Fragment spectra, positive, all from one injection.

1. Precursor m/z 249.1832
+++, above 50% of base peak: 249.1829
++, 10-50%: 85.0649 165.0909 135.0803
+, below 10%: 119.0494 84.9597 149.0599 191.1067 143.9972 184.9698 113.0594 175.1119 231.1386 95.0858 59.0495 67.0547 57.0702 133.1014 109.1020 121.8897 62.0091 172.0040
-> Composition C14H26NaO2+; not identified further. This ion alone may not settle the call. Retention 7.7 min.

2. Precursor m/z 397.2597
+++, above 50% of base peak: 267.1231 [C14H19O5+]
++, 10-50%: 285.1335 [C14H21O6+] 149.0600 [C9H9O2+] 107.0491 [C7H7O+ hydroxybenzyl] 323.1866 [C18H27O5+ (loss of C4H10O)] 219.1747 [C15H23O+ (piece *Cc1cc(C(C)(C)C)c(O)c(C(C)(C)C)c1)] 163.1121 [C11H15O+]
+, below 10%: 101.0599 [C5H9O2+] 119.0709 [C5H11O3+ (piece *CC(CO)(CO)CO)] 83.0496 [C5H7O+] 71.0497 [C4H7O+] 267.0942 341.1967 285.1624 161.0815 217.7623 373.1235
-> [M+H]+ of C22H36O6, probably CC(C)(C)c1cc(CCC(=O)OCC(CO)(CO)CO)cc(C(C)(C)C)c1O. Class: Fatty Acyls. Retention 7.6 min.
Ranked candidates for C22H36O6 [M+H]+: CC(C)(C)c1cc(CCC(=O)OCC(CO)(CO)CO)cc(C(C)(C)C)c1O 71% | CC(C)(C)c1cc(CCC(=O)C(O)C(CO)(CO)CO)cc(C(C)(C)C)c1O 3% | none of these 26%

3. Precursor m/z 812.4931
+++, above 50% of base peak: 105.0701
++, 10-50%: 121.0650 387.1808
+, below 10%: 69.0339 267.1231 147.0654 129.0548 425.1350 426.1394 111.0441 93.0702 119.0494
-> By mass alone: 147.0654 C6H11O4+, 129.0548 C6H9O3+, 121.0650 C8H9O+, 105.0701 C8H9+, 69.0339 C4H5O+. Retention 7.1 min.

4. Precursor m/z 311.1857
+++, above 50% of base peak: 209.1174 [C12H17O3+] 237.1124 [C13H17O4+ (loss of C4H10O)]
++, 10-50%: 255.1229 [C13H19O5+ (loss of C4H8)] 57.0704 [C4H9+] 311.1857 [C17H27O5+ (precursor)]
+, below 10%: 293.1750 [C17H25O4+ (loss of H2O)] 153.0548 [C8H9O3+] 111.0441 181.0497 191.1068
-> Ion C17H27O5+, likely [M+H]+ of C17H26O5; structure open. Retention 7.2 min.

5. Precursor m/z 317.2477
+++, above 50% of base peak: 317.2480 [C21H33O2+ (precursor)] 97.0649 [C6H9O+] 109.0650 [C7H9O+]
++, 10-50%: 299.2370 [C21H31O+ (loss of H2O)] 281.2265 [C21H29+ (loss of 2 H2O)]
+, below 10%: 95.0857 [C7H11+] 109.1013 [C8H13+] 177.1277 [C12H17O+] 121.1015 [C9H13+] 83.0495 [C5H7O+] 273.2222 [C19H29O+ (loss of C2H4O)] 123.0805 [C8H11O+] 107.0855 [C8H11+] 203.1798 [C15H23+] 173.1328 [C13H17+] 133.1012 [C10H13+] 159.1169 [C12H15+] 81.0701 [C6H9+] 147.1170 [C11H15+] 255.2115 [C19H27+ (loss of C2H6O2)] 93.0700 [C7H9+] 119.0857 [C9H11+]
-> Tentatively 20-hydroxypregn-4-en-3-one, CC(O)C1CCC2C3CCC4=CC(=O)CCC4(C)C3CCC12C (C21H32O2, [M+H]+). Class: Steroids and steroid derivatives. Retention 7.7 min.
Ranked candidates for C21H32O2 [M+H]+: 20-hydroxypregn-4-en-3-one, CC(O)C1CCC2C3CCC4=CC(=O)CCC4(C)C3CCC12C 56% | Calusterone, CC1CC2=CC(=O)CCC2(C)C2CCC3(C)C(CCC3(C)O)C12 7% | CC1CC2=CC(=O)CCC2(C)C2CCC3(C)C(O)CCC3C12C 4% | none of these 33%

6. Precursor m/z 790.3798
+++, above 50% of base peak: 105.0701 [C8H9+]
++, 10-50%: 121.0650 [C8H9O+] 387.1813 [C22H27O6+]
+, below 10%: 267.1237 [C14H19O5+] 69.0339 [C4H5O+] 147.0651 [C6H11O4+] 129.0546 [C6H9O3+] 111.0441 119.0493 93.0704 281.1031
-> Ion C44H56NO12+, likely [2M+NH4]+ of C22H26O6; structure open. This ion alone may not settle the call. Retention 7.2 min.

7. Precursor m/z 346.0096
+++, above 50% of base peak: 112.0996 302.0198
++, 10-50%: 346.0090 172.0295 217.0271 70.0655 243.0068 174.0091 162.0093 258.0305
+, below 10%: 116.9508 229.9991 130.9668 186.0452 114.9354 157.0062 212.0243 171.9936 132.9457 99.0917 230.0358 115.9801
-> Reads as iron adduct ion (FeC10H14N2O8+). This scan alone may not settle the call. Retention 7.6 min.

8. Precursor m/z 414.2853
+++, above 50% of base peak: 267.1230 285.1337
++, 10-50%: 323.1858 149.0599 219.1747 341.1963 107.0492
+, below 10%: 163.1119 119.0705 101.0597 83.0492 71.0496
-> Composition C22H40NO6+; not identified further. Some main peaks are unassigned, so the spectrum may be mixed. Retention 7.5 min.

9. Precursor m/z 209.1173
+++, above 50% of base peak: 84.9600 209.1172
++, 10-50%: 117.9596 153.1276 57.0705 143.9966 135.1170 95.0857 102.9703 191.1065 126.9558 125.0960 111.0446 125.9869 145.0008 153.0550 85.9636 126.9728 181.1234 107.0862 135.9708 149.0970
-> Ion formula probably C12H17O3+. Retention 7.2 min.

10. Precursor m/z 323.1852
+++, above 50% of base peak: 163.1119 [C11H15O+] 323.1853 [C18H27O5+ (precursor)]
++, 10-50%: 161.0812 [C7H13O4+] 149.0598 [C9H9O2+] 83.0494 [C5H7O+] 267.1224 [C14H19O5+ (loss of C4H8)] 71.0496 [C4H7O+]
+, below 10%: 101.0597 [C5H9O2+] 107.0492 [C7H7O+] 57.0704 [C4H9+] 141.9595 247.9360 241.8516 109.1007
-> Ion formula probably C18H27O5+. Retention 7.5 min.
Ranked candidates for C18H26O5 [M+H]+: CC(C)(C)c1cc(CCC(=O)OCC2(CO)COC2)ccc1O (in silico) 14% | none of these 86%

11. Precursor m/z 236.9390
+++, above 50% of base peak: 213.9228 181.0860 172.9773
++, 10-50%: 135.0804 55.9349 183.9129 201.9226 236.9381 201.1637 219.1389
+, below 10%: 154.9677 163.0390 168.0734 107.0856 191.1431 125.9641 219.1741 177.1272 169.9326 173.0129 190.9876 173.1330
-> Likely inorganic or metal-containing ion. Retention 7.8 min.

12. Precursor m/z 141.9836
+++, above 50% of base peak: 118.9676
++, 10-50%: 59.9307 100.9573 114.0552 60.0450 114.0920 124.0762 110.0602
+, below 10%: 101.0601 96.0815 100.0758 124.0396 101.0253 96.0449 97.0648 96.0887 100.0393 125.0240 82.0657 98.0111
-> Not annotated. Retention 6.9 min.

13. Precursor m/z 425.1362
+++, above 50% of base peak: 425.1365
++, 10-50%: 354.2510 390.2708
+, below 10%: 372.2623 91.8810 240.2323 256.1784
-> Composition C22H26KO6+; not identified further. This ion alone may not settle the call. Retention 6.9 min.

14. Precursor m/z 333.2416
+++, above 50% of base peak: 315.2330 [C21H31O2+ (loss of H2O)] 147.1171 [C11H15+] 297.2204
++, 10-50%: 333.2435 [C21H33O3+ (precursor)] 95.0856 [C7H11+] 287.1171 85.0649 [C5H9O+] 107.0856 [C8H11+] 273.2213 [C19H29O+ (loss of C2H4O2)] 109.1016 [C8H13+] 81.0701 [C6H9+] 135.1166 [C10H15+] 121.1016 [C9H13+] 105.0698 [C8H9+] 133.1014 [C10H13+] 159.1172 [C12H15+] 161.1322 [C12H17+] 145.1013 [C11H13+] 119.0856 [C9H11+] 149.1327 [C11H17+] 279.2342 123.1163 [C9H15+]
-> Ion C21H33O3+, likely [M+H]+ of C21H32O3; structure open. Retention 7.2 min.
Ranked candidates for C21H32O3 [M+H]+: Alfaxalone, CC(=O)C1CCC2C3CCC4CC(O)CCC4(C)C3C(=O)CC12C 24% | CC(=O)C1CCC2C3CCC4CCC(O)CC4(C)C3C(=O)CC12C 6% | CC(=O)C1CCC2C3CCC4CCCC(O)C4(C)C3C(=O)CC12C 5% | CC(=O)C1CCC2C3CCC4CC(O)C(=O)CC4(C)C3CCC12C 5% | CC(=O)C1CCC2(C)C(CCC3C4CCC(=O)OC4(C)CCC32)C1 (in silico) 3% | none of these 57%

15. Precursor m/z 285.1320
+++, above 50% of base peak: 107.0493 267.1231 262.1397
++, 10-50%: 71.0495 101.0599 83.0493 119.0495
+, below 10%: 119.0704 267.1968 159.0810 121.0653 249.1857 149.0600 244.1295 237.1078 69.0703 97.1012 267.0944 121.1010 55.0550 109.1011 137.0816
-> By mass alone: 119.0704 C5H11O3+, 107.0493 C7H7O+, 101.0599 C5H9O2+, 83.0493 C5H7O+, 71.0495 C4H7O+. Retention 7.5 min.

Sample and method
Organism or sample type: Mus musculus
MS platform: Q Exactive
Preparation in this study: Microflow LC on a Q Exactive.
Study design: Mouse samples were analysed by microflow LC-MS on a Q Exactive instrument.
Method: microflow LC, Q Exactive
Project: 07192021 samples QE data
